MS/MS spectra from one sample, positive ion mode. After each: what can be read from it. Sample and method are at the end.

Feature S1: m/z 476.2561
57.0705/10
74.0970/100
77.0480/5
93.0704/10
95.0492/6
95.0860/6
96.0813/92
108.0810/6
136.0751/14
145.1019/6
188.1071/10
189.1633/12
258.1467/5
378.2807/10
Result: Fragments with one fitting formula: 145.1019 C11H13+, 108.0810 C7H10N+, 96.0813 C6H10N+, 95.0860 C7H11+, 95.0492 C6H7O+, 93.0704 C7H9+, 74.0970 C4H12N+, 57.0705 C4H9+. Ranked ion formulas (unconfirmed): C26H39NO5P+ 0.40. Retention 538 s.

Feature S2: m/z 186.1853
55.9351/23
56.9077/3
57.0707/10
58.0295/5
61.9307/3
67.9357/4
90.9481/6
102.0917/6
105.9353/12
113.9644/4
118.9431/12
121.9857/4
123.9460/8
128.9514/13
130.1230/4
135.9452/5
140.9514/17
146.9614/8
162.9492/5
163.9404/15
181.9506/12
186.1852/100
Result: The ion is C11H24NO+. Some main peaks are unassigned, so the spectrum may be mixed. Retention 531 s.

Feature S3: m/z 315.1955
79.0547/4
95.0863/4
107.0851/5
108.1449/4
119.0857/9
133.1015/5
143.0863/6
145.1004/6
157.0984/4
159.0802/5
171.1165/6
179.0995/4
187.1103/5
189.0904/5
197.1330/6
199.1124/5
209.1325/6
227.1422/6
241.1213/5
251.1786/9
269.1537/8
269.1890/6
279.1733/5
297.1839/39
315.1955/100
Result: The ion is C20H27O3+. This scan alone may not settle the call. Retention 531 s.

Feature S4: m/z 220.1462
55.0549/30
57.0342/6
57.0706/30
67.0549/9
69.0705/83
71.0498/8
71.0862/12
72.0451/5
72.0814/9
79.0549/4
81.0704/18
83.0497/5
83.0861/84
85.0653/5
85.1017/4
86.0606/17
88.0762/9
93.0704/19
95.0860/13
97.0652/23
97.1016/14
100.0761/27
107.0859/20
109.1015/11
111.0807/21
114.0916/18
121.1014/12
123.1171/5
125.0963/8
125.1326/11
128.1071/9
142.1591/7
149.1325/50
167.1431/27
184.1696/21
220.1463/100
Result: Neutral losses: HCl to 184.1696. Fragments with one fitting formula: 167.1431 C11H19O+, 149.1325 C11H17+, 142.1591 C9H20N+, 128.1071 C7H14NO+, 125.1326 C9H17+, 125.0963 C8H13O+, 123.1171 C9H15+, 121.1014 C9H13+, 114.0916 C6H12NO+, 111.0807 C7H11O+, 109.1015 C8H13+, 107.0859 C8H11+, 100.0761 C5H10NO+, 97.1016 C7H13+, 97.0652 C6H9O+, 95.0860 C7H11+, 93.0704 C7H9+, 88.0762 C4H10NO+, 86.0606 C4H8NO+, 85.0653 C5H9O+, 83.0861 C6H11+, 83.0497 C5H7O+, 81.0704 C6H9+, 72.0814 C4H10N+, 72.0451 C3H6NO+, 71.0862 C5H11+, 71.0498 C4H7O+, 69.0705 C5H9+, 67.0549 C5H7+. Retention 526 s.

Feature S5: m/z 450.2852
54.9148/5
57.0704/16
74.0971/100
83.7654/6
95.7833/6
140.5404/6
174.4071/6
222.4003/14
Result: Tentative composition C25H40NO6+. This scan alone may not settle the call. Retention 532 s.
Fragment ions: 74.0971 C4H12N+ | 57.0704 C4H9+

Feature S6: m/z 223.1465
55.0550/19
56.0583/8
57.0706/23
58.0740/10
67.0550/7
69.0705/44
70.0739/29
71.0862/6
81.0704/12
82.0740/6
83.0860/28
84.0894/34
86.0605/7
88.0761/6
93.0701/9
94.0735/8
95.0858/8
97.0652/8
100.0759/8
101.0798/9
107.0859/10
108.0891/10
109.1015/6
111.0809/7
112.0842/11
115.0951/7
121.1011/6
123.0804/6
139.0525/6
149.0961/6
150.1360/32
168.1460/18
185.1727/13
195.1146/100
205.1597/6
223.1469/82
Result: C10H24O3P+; most likely C10H23O3P as [M+H]+. No structure assigned. Likely class: Organic phosphonic acids and derivatives. This scan alone may not settle the call. Retention 525 s.
Ranked candidates for C10H23O3P [M+H]+: 0.27 ethoxy(octyl)phosphinic acid, CCCCCCCCP(=O)(O)OCC | 0.73 none of these
Fragment ions: 223.1469 precursor | 195.1146 C8H20O3P+ (C2H4 lost) | 139.0525 C4H12O3P+ (C6H12 lost) | 121.1011 C9H13+ (CH11O3P lost) | 109.1015 C8H13+ (C2H11O3P lost) | 107.0859 C8H11+ (C2H13O3P lost) | 95.0858 C7H11+ (C3H13O3P lost) | 93.0701 C7H9+ (C3H15O3P lost) | 83.0860 C6H11+ (C4H13O3P lost) | 81.0704 C6H9+ (C4H15O3P lost) | 71.0862 C5H11+ (C5H13O3P lost) | 69.0705 C5H9+ (C5H15O3P lost) | 67.0550 C5H7+ (C5H17O3P lost) | 57.0706 C4H9+ (C6H15O3P lost) | 55.0550 C4H7+ (C6H17O3P lost)

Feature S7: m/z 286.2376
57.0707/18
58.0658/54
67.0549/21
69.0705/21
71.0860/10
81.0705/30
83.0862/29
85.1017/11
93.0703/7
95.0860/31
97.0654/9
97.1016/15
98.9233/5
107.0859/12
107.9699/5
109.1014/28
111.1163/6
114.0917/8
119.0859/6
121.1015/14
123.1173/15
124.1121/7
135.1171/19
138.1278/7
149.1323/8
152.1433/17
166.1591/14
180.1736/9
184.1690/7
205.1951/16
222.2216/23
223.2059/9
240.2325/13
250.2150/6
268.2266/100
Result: The ion is C16H32NO3+. Retention 537 s.
Fragment ions: 240.2325 C15H30NO+ (CH2O2 lost) | 223.2059 C15H27O+ (CH5NO2 lost) | 222.2216 C15H28N+ (CH2O2 + H2O lost) | 205.1951 C15H25+ (CH7NO3 lost) | 166.1591 C11H20N+ (C5H12O3 lost) | 152.1433 C10H18N+ (C6H14O3 lost) | 149.1323 C11H17+ (C5H15NO3 lost) | 138.1278 C9H16N+ (C7H16O3 lost) | 135.1171 C10H15+ (C6H17NO3 lost) | 124.1121 C8H14N+ (C8H18O3 lost) | 123.1173 C9H15+ (C7H17NO3 lost) | 121.1015 C9H13+ (C7H19NO3 lost) | 119.0859 C9H11+ (C7H21NO3 lost) | 114.0917 C6H12NO+ (C10H20O2 lost) | 111.1163 C8H15+ (C8H17NO3 lost) | 109.1014 C8H13+ (C8H19NO3 lost) | 107.0859 C8H11+ (C8H21NO3 lost) | 97.1016 C7H13+ (C9H19NO3 lost) | 97.0654 C6H9O+ (C10H23NO2 lost) | 95.0860 C7H11+ (C9H21NO3 lost) | 93.0703 C7H9+ (C9H23NO3 lost) | 85.1017 C6H13+ | 83.0862 C6H11+ | 81.0705 C6H9+ | 71.0860 C5H11+ | 69.0705 C5H9+ | 67.0549 C5H7+ | 58.0658 C3H8N+ | 57.0707 C4H9+

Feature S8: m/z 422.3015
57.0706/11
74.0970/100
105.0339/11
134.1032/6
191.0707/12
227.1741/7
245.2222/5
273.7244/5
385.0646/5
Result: Fragments with one fitting formula: 74.0970 C4H12N+. Ranked ion formulas (unconfirmed): C23H40N3O4+ 0.45. Retention 535 s.

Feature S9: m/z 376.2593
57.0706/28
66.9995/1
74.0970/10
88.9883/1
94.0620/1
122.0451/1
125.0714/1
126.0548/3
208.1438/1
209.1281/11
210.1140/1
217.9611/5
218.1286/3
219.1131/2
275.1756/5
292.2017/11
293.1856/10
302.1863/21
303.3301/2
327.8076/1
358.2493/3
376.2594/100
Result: [M+H]+ of C21H33N3O3, probably CC(C)(C)C(=O)Nc1cc(NC(=O)C(C)(C)C)cc(NC(=O)C(C)(C)C)c1. Likely class: Benzene and substituted derivatives. Retention 538 s.
Ranked candidates for C21H33N3O3 [M+H]+: 0.73 CC(C)(C)C(=O)Nc1cc(NC(=O)C(C)(C)C)cc(NC(=O)C(C)(C)C)c1 | 0.27 none of these
Fragment ions: 376.2594 precursor | 358.2493 C21H32N3O2+ (H2O lost) | 302.1863 C17H24N3O2+ (C4H10O lost) | 275.1756 C16H23N2O2+ (C5H11NO lost) | 219.1131 C12H15N2O2+ (C9H19NO lost) | 218.1286 C12H16N3O+ (C9H18O2 lost) | 209.1281 C11H17N2O2+ (C10H17NO lost) | 126.0548 C6H8NO2+ | 74.0970 C4H12N+ | 57.0706 C4H9+

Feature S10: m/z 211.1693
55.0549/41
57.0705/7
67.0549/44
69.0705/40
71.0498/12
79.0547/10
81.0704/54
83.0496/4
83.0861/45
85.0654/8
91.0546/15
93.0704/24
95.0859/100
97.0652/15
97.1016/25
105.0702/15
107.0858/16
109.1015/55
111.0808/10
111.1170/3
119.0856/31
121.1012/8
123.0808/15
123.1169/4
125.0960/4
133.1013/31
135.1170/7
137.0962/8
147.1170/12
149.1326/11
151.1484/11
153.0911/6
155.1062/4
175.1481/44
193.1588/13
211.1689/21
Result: Probably FA 13:1;O, C13H24O3, as [M+H-H2O]+. Retention 523 s.
Fragment ions: 211.1689 precursor | 193.1588 C13H21O+ (H2O lost) | 175.1481 C13H19+ (2 H2O lost) | 155.1062 C9H15O2+ (C4H8 lost) | 153.0911 C9H13O2+ (C4H10 lost) | 151.1484 C11H19+ (C2H4O2 lost) | 149.1326 C11H17+ (C2H6O2 lost) | 147.1170 C11H15+ (C2H8O2 lost) | 137.0962 C9H13O+ (C4H10O lost) | 135.1170 C10H15+ (C3H8O2 lost) | 133.1013 C10H13+ (C3H10O2 lost) | 125.0960 C8H13O+ (C5H10O lost) | 123.0808 C8H11O+ (C5H12O lost) | 121.1012 C9H13+ (C4H10O2 lost) | 111.0808 C7H11O+ (C6H12O lost) | 109.1015 C8H13+ (C5H10O2 lost) | 107.0858 C8H11+ (C5H12O2 lost) | 105.0702 C8H9+ (C5H14O2 lost) | 97.1016 C7H13+ (C6H10O2 lost) | 97.0652 C6H9O+ (C7H14O lost) | 95.0859 C7H11+ (C6H12O2 lost) | 93.0704 C7H9+ (C6H14O2 lost) | 91.0546 C7H7+ (C6H16O2 lost) | 85.0654 C5H9O+ (C8H14O lost) | 83.0861 C6H11+ (C7H12O2 lost) | 83.0496 C5H7O+ (C8H16O lost) | 81.0704 C6H9+ (C7H14O2 lost) | 79.0547 C6H7+ (C7H16O2 lost) | 71.0498 C4H7O+ (C9H16O lost) | 69.0705 C5H9+ (C8H14O2 lost) | 67.0549 C5H7+ (C8H16O2 lost) | 57.0705 C4H9+ (C9H14O2 lost) | 55.0549 C4H7+ (C9H16O2 lost)

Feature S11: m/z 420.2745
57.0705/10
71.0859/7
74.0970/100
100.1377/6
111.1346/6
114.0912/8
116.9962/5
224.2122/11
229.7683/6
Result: Tentative composition C24H38NO5+. This scan alone may not settle the call. Retention 528 s.
Fragment ions: 114.0912 C6H12NO+ | 74.0970 C4H12N+ | 71.0859 C5H11+ | 57.0705 C4H9+

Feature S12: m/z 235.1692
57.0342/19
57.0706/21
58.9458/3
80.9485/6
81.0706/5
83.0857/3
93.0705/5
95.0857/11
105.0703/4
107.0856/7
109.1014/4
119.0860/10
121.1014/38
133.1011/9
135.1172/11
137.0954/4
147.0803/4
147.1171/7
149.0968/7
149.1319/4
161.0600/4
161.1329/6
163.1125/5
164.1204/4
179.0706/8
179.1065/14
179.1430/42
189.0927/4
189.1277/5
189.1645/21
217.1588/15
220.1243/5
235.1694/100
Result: C15H23O2+; most likely C15H22O2 as [M+H]+. No structure assigned. Retention 533 s.
Fragment ions: 235.1694 precursor | 217.1588 C15H21O+ (H2O lost) | 189.1645 C14H21+ (CH2O2 lost) | 189.1277 C13H17O+ (C2H6O lost) | 179.1430 C12H19O+ (C3H4O lost) | 179.1065 C11H15O2+ (C4H8 lost) | 163.1125 C11H15O+ (C4H8O lost) | 161.1329 C12H17+ (C3H6O2 lost) | 149.0968 C10H13O+ (C5H10O lost) | 147.1171 C11H15+ (C4H8O2 lost) | 147.0803 C10H11O+ (C5H12O lost) | 135.1172 C10H15+ (C5H8O2 lost) | 133.1011 C10H13+ (C5H10O2 lost) | 121.1014 C9H13+ (C6H10O2 lost) | 119.0860 C9H11+ (C6H12O2 lost) | 109.1014 C8H13+ (C7H10O2 lost) | 107.0856 C8H11+ (C7H12O2 lost) | 105.0703 C8H9+ (C7H14O2 lost) | 95.0857 C7H11+ (C8H12O2 lost) | 93.0705 C7H9+ (C8H14O2 lost) | 83.0857 C6H11+ (C9H12O2 lost) | 81.0706 C6H9+ (C9H14O2 lost) | 57.0706 C4H9+ (C11H14O2 lost) | 57.0342 C3H5O+ (C12H18O lost)

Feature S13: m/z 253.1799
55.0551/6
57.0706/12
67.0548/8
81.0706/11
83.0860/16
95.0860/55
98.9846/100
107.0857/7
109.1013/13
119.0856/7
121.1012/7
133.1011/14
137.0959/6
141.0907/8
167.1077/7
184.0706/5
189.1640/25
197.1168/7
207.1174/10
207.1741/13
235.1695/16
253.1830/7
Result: C15H25O3+; most likely C15H24O3 as [M+H]+. No structure assigned. Retention 534 s.
Fragment ions: 253.1830 precursor | 235.1695 C15H23O2+ (H2O lost) | 207.1741 C14H23O+ (CH2O2 lost) | 197.1168 C11H17O3+ (C4H8 lost) | 189.1640 C14H21+ (CH2O2 + H2O lost) | 167.1077 C10H15O2+ (C5H10O lost) | 141.0907 C8H13O2+ (C7H12O lost) | 137.0959 C9H13O+ (C6H12O2 lost) | 133.1011 C10H13+ (C5H12O3 lost) | 121.1012 C9H13+ (C6H12O3 lost) | 119.0856 C9H11+ (C6H14O3 lost) | 109.1013 C8H13+ (C7H12O3 lost) | 107.0857 C8H11+ (C7H14O3 lost) | 95.0860 C7H11+ (C8H14O3 lost) | 83.0860 C6H11+ (C9H14O3 lost) | 81.0706 C6H9+ (C9H16O3 lost) | 67.0548 C5H7+ (C10H18O3 lost) | 57.0706 C4H9+ (C11H16O3 lost) | 55.0551 C4H7+ (C11H18O3 lost)

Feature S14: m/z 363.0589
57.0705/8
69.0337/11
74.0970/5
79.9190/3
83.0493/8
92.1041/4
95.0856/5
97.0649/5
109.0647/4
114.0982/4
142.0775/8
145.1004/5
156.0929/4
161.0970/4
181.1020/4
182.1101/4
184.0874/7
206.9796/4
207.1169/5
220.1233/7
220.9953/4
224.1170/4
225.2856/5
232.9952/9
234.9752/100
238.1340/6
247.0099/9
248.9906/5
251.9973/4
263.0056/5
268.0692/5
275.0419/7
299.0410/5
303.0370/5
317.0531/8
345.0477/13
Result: Fragments with one fitting formula: 97.0649 C6H9O+, 83.0493 C5H7O+, 69.0337 C4H5O+, 57.0705 C4H9+. Retention 524 s.

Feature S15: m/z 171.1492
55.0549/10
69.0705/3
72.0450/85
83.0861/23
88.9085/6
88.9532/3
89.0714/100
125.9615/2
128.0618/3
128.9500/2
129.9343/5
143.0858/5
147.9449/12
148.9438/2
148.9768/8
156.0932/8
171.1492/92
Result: C9H19N2O+; most likely C9H18N2O as [M+H]+. No structure assigned. Retention 525 s.
Ranked candidates for C9H18N2O [M+H]+: 0.14 3-Cyclohexyl-1,1-dimethylurea, CN(C)C(=O)NC1CCCCC1 | 0.86 none of these
Fragment ions: 171.1492 precursor | 89.0714 C3H9N2O+ (C6H10 lost) | 83.0861 C6H11+ (C3H8N2O lost) | 72.0450 C3H6NO+ (C6H13N lost) | 55.0549 C4H7+ (C5H12N2O lost)

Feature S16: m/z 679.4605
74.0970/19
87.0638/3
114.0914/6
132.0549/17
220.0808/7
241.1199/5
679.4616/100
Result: The ion is C33H68NaO12+. Another ion of the same compound would help confirm this. Retention 537 s.

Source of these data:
Source given for the study: environmental samples
Instrument: Q Exactive
Method: LC-MS/MS positive mode, Q Exactive
Setting: CTD cast seawater
Material: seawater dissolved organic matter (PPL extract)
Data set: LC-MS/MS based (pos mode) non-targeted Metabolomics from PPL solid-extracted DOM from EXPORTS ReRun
